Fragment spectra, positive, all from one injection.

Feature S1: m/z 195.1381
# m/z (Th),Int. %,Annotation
79.0545,5,C6H7+
81.0701,10,C6H9+
83.0493,7,C5H7O+
89.0387,9,C7H5+
91.0543,5,C7H7+
93.0700,16,C7H9+
95.0856,24,C7H11+
107.0492,4,C7H7O+ (C5H12O lost)
107.0856,20,C8H11+ (C4H8O2 lost)
109.1013,10,C8H13+ (C4H6O2 lost)
117.0335,13,
119.0856,9,C9H11+ (C3H8O2 lost)
121.0649,6,C8H9O+ (C4H10O lost)
121.1013,11,C9H13+ (C3H6O2 lost)
133.1013,8,C10H13+ (C2H6O2 lost)
135.0442,28,
135.0806,13,C9H11O+ (C3H8O lost)
135.1169,34,C10H15+ (C2H4O2 lost)
137.0962,77,C9H13O+ (C3H6O lost)
145.0286,30,
149.0601,4,
149.1327,12,C11H17+ (CH2O2 lost)
153.1276,4,
159.1171,16,C12H15+ (2 H2O lost)
163.0392,100,
177.0549,15,
177.1276,26,C12H17O+ (H2O lost)
195.1382,16,C12H19O2+ precursor
Result: The ion is C12H19O2+. RT 558 s.

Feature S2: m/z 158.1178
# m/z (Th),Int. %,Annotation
70.0656,8,C4H8N+ (C4H8O2 lost)
83.0858,3,
84.0446,22,C4H6NO+ (C4H10O lost)
86.0967,42,C5H12N+ (C3H4O2 lost)
98.0601,5,C5H8NO+ (C3H8O lost)
102.0552,22,C4H8NO2+ (C4H8 lost)
102.0915,13,C5H12NO+ (C3H4O lost)
112.0762,16,C6H10NO+ (C2H6O lost)
112.1123,100,C7H14N+ (CH2O2 lost)
113.0794,3,
130.0654,75,
130.1228,5,C7H16NO+ (CO lost)
140.0704,3,
140.1067,2,
158.1178,31,C8H16NO2+ precursor
Result: Ion C8H16NO2+, likely [M+H]+ of C8H15NO2; structure open. RT 855 s.

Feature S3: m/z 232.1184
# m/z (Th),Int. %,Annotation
87.0443,25,C4H7O2+
128.0708,8,C6H10NO2+
190.9944,6,
214.1083,11,C10H16NO4+ (H2O lost)
232.1180,100,C10H18NO5+ precursor
Result: Ion C10H18NO5+, likely [M+H]+ of C10H17NO5; structure open. RT 875 s.

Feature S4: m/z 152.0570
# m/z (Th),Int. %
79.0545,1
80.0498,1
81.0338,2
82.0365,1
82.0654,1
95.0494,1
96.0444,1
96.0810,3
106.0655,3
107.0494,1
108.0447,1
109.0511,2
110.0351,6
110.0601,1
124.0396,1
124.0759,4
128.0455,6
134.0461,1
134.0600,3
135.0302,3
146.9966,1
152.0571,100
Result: The ion is C5H6N5O+. RT 472 s.

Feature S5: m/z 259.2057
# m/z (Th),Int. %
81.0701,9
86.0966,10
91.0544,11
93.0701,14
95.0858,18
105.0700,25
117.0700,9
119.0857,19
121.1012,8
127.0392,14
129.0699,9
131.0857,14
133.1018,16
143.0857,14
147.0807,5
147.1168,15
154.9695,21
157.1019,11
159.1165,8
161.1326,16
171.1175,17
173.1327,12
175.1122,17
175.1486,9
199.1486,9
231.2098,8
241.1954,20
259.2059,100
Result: Neutral losses: H2O to 241.1954, CO to 231.2098. By mass alone: 173.1327 C13H17+, 171.1175 C13H15+, 161.1326 C12H17+, 159.1165 C12H15+, 157.1019 C12H13+, 147.1168 C11H15+, 143.0857 C11H11+, 133.1018 C10H13+, 131.0857 C10H11+, 129.0699 C10H9+, 121.1012 C9H13+, 119.0857 C9H11+, 117.0700 C9H9+, 105.0700 C8H9+, 95.0858 C7H11+, 93.0701 C7H9+, 91.0544 C7H7+, 81.0701 C6H9+. Commonly read as 91.0544 (benzyl or tropylium), though other structures fit. RT 810 s.

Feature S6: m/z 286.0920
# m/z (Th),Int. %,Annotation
70.0655,12,C4H8N+
85.0286,3,
96.0445,2,
106.0289,15,C6H4NO+
124.0395,100,C6H6NO2+
127.0391,2,
141.1025,4,
169.0974,3,
215.1397,8,
250.0710,6,C12H12NO5+ (2 H2O lost)
268.0815,4,
286.0920,35,C12H16NO7+ precursor
Result: The ion is C12H16NO7+. This scan alone may not settle the call. RT 214 s.
Chance of each structure: 23% Buchananine, O=C(OCC1OC(O)C(O)C(O)C1O)c1cccnc1 as [M+H]+; 5% O=CC(O)C(O)C(O)C(O)COC(=O)c1ccncc1 as [M+H]+; 4% O=CC(O)C(O)C(O)C(O)COC(=O)c1cccnc1 as [M+H]+; 3% N-Glucosylnicotinate, O=C(O)c1ccc[n+](C2OC(CO)C(O)C(O)C2O)c1 as [M]+; 65% something else

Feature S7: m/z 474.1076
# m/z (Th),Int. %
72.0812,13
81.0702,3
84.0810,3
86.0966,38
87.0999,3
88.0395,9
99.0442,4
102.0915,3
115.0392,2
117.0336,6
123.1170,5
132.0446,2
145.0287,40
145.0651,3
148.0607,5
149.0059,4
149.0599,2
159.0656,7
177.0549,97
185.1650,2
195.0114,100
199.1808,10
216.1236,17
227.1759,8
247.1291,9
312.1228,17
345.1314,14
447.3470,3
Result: By mass alone: 88.0395 C3H6NO2+, 86.0966 C5H12N+, 72.0812 C4H10N+. Commonly read as 86.0966 (leucine or isoleucine immonium), though other structures fit. RT 488 s.

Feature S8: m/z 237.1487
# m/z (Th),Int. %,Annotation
71.0495,14,C4H7O+
79.0545,32,C6H7+
81.0701,31,C6H9+
91.0543,25,C7H7+
93.0701,33,C7H9+
95.0493,14,C6H7O+
95.0856,27,C7H11+
97.0649,18,C6H9O+
105.0700,21,C8H9+
107.0857,24,C8H11+
109.0649,16,C7H9O+
111.0441,27,C6H7O2+
117.0700,23,C9H9+
119.0856,15,C9H11+
121.0649,22,C8H9O+
123.0806,14,C8H11O+
131.0857,31,C10H11+
135.0806,31,C9H11O+
137.0600,15,C8H9O2+
145.1014,24,C11H13+ (C3H8O3 lost)
159.1172,24,C12H15+ (C2H6O3 lost)
163.0755,17,C10H11O2+ (C4H10O lost)
173.1328,41,C13H17+ (CH2O2 + H2O lost)
191.1433,20,C13H19O+ (CH2O2 lost)
192.0657,51,
201.1277,30,C14H17O+ (2 H2O lost)
219.1383,46,C14H19O2+ (H2O lost)
237.1483,100,C14H21O3+ precursor
Result: The ion is C14H21O3+. RT 513 s.

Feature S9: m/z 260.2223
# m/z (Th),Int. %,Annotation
70.0656,6,C4H8N+
79.0545,6,C6H7+
81.0339,6,C5H5O+
81.0702,13,C6H9+
83.0860,8,C6H11+
86.0967,73,C5H12N+
87.1001,12,
93.0701,9,C7H9+
95.0858,20,C7H11+
97.1014,7,C7H13+
109.1014,7,C8H13+
128.0343,7,
129.0187,6,
132.0116,12,
138.0188,20,
139.1121,9,C9H15O+
156.0291,9,
159.0477,11,
174.0402,26,
196.0968,6,
198.2219,27,C13H28N+ (CH2O3 lost)
202.0900,40,
206.0817,8,
224.0924,12,
224.2016,27,C14H26NO+ (2 H2O lost)
242.1020,11,
242.2122,11,C14H28NO2+ (H2O lost)
260.2223,100,C14H30NO3+ precursor
Result: Ion formula probably C14H30NO3+. RT 504 s.

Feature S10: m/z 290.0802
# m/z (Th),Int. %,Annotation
70.0292,3,
83.0606,7,C4H7N2+
84.0446,3,
86.0967,5,C5H12N+
98.0062,3,
99.0553,3,
100.0217,4,C4H6NS+
113.0350,4,
116.0167,7,C4H6NOS+
122.0350,5,C5H4N3O+
124.0218,9,C6H6NS+
129.0660,6,C5H9N2O2+
141.0185,5,C6H5O4+
141.0482,31,C6H9N2S+
142.0210,3,
143.0453,3,
145.0610,6,C5H9N2O3+
146.0273,8,C5H8NO2S+
157.1340,3,
168.0403,3,
170.0274,9,C7H8NO2S+
171.0230,2,
187.0539,41,C7H11N2O2S+
202.0412,2,
215.0489,100,C8H11N2O3S+ (C2H5NO2 lost)
217.0283,7,C7H9N2O4S+ (C3H7NO lost)
227.0493,6,C9H11N2O3S+ (CH5NO2 lost)
290.0814,22,C10H16N3O5S+ precursor
Result: Ion C10H16N3O5S+, likely [M+H]+ of C10H15N3O5S; structure open. RT 122 s.
Chance of each structure for C10H15N3O5S [M+H]+: 16% NC(CCC1=NC(C(=O)NCC(=O)O)CS1)C(=O)O; 9% O=C(O)CNC(=O)C1CSC2(CCC(C(=O)O)N2)N1; 3% O=C(O)CNC(=O)C(CS)NC1=NC(C(=O)O)CC1; 72% something else

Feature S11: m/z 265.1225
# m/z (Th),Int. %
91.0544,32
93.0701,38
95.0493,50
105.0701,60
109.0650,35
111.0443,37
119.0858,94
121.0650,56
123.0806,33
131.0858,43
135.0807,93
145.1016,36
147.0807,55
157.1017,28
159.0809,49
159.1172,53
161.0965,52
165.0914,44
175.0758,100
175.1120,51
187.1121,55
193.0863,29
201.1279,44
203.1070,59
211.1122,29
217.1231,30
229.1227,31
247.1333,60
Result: Ranked ion formulas (unconfirmed): C18H17O2+ 0.85. Assuming C18H17O2+: peaks explained: 211.1122 C15H15O+, 175.0758 C11H11O2+, 165.0914 C10H13O2+, 161.0965 C11H13O+, 159.0809 C11H11O+, 157.1017 C12H13+, 147.0807 C10H11O+, 145.1016 C11H13+, 135.0807 C9H11O+, 131.0858 C10H11+, 123.0806 C8H11O+, 121.0650 C8H9O+, 119.0858 C9H11+, 111.0443 C6H7O2+, 109.0650 C7H9O+, 105.0701 C8H9+, 95.0493 C6H7O+, 93.0701 C7H9+, 91.0544 C7H7+. RT 474 s.

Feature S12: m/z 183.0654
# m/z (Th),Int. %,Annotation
71.0496,14,C4H7O+
72.9375,24,
81.0701,22,C6H9+
83.0495,14,C5H7O+
85.0287,22,C4H5O2+ (C5H6O2 lost)
90.9478,16,
95.0493,40,C6H7O+ (C3H4O3 lost)
95.0858,11,C7H11+ (C2O4 lost)
99.0443,22,C5H7O2+ (C4H4O2 lost)
101.0235,55,C4H5O3+ (C5H6O lost)
109.0650,56,C7H9O+ (C2H2O3 lost)
111.0442,22,C6H7O2+ (C3H4O2 lost)
113.0599,25,C6H9O2+ (C3H2O2 lost)
113.9639,100,
118.9675,28,
123.0443,58,C7H7O2+ (C2H4O2 lost)
123.0807,26,
127.0760,15,C7H11O2+ (C2O2 lost)
131.9744,73,
132.9589,36,
137.0599,80,C8H9O2+ (CH2O2 lost)
141.0547,71,C7H9O3+ (C2H2O lost)
155.9748,34,
159.9692,21,
165.0552,44,C9H9O3+ (H2O lost)
173.0132,11,
177.9568,12,
183.0655,61,C9H11O4+ precursor
Result: The ion is C9H11O4+. RT 944 s.

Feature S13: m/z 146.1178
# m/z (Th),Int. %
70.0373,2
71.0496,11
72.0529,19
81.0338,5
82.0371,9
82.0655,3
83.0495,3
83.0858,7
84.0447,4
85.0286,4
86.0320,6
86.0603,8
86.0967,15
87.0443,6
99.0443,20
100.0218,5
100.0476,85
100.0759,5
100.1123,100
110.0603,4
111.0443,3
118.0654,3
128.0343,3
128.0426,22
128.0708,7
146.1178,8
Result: The ion is C7H16NO2+. RT 242 s.

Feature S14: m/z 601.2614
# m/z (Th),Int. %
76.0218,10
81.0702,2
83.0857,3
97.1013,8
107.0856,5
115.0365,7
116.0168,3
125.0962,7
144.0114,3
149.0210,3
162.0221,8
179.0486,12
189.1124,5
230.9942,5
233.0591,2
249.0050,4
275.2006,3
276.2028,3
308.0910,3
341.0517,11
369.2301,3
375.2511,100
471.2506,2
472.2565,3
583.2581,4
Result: By mass alone: 125.0962 C8H13O+, 97.1013 C7H13+. RT 601 s.

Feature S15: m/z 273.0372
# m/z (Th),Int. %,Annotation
83.0494,38,C5H7O+
84.0446,15,
85.0287,43,C4H5O2+
87.0443,22,C4H7O2+
93.0337,73,C6H5O+
97.0286,73,C5H5O2+
98.9844,100,H4O4P+
99.0443,7,C5H7O2+
109.0287,11,C6H5O2+
111.0443,48,C6H7O2+
112.0396,23,
115.0393,20,C5H7O3+
121.0286,56,C7H5O2+
127.0393,14,C6H7O3+
129.0549,10,C6H9O3+
130.0501,30,
130.0864,14,
139.0392,100,C7H7O3+
140.9949,36,C2H6O5P+
144.0660,9,
147.0653,11,C6H11O4+
157.0500,21,
168.0659,8,
175.0605,9,C7H11O5+ (H3PO4 lost)
191.0107,32,C6H8O5P+ (CH6O4 lost)
219.0058,57,C7H8O6P+ (3 H2O lost)
237.0162,11,C7H10O7P+ (2 H2O lost)
273.0366,10,C7H14O9P+ precursor
Result: Ion C7H14O9P+, likely [M+H]+ of C7H13O9P; structure open. RT 250 s.
Chance of each structure: 7% C=C(C(=O)O)C(O)C(O)C(O)COP(=O)(O)O as [M+H]+ (in silico); 3% Sedoheptulose 7-phosphate, O=C(CO)C(O)C(O)C(O)C(O)COP(=O)(O)O as [M+H-H2O]+; 90% something else

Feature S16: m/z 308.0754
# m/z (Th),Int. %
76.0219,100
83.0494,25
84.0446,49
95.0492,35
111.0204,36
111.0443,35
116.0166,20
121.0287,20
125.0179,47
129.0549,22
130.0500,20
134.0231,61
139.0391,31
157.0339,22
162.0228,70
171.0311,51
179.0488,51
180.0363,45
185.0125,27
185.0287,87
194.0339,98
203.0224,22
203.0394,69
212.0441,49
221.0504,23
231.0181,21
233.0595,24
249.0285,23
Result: By mass alone: 139.0391 C7H7O3+, 130.0500 C5H8NO3+, 129.0549 C6H9O3+, 111.0443 C6H7O2+, 95.0492 C6H7O+, 84.0446 C4H6NO+, 83.0494 C5H7O+. Commonly read as 84.0446 (glutamate or glutamine fragment), though other structures fit. RT 104 s.

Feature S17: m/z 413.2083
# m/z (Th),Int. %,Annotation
70.0656,39,C4H8N+
72.0812,13,C4H10N+
75.0266,7,
84.0447,8,C4H6NO+
84.0810,15,C5H10N+
86.0967,21,C5H12N+
89.1076,6,C4H13N2+
110.0716,9,
129.1026,6,C6H13N2O+
137.0598,5,C8H9O2+
156.0770,6,
168.0659,8,C8H10NO3+
201.0550,16,C12H9O3+
205.0652,10,C15H9O+
229.1554,6,C11H21N2O3+
233.0600,15,
237.0912,10,C16H13O2+
250.0629,11,C16H10O3+•
264.0777,5,
265.0861,30,C17H13O3+
278.0568,6,
292.0726,14,
293.0812,30,
297.1126,6,C18H17O4+
307.0964,51,
325.1076,100,C19H17O5+ (C4H12N2 lost)
396.1822,5,C23H26NO5+ (NH3 lost)
413.2082,13,C23H29N2O5+ precursor
Result: Ion C23H29N2O5+, likely [M+H]+ of C23H28N2O5; structure open. RT 465 s.

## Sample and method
Species: Solanum lycopersicum
MS platform: Q Exactive
Method: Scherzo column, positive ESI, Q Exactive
Extract: methanol-water (1:1)
Material: Seed
Title: Tomato Endophyte Positive Mode
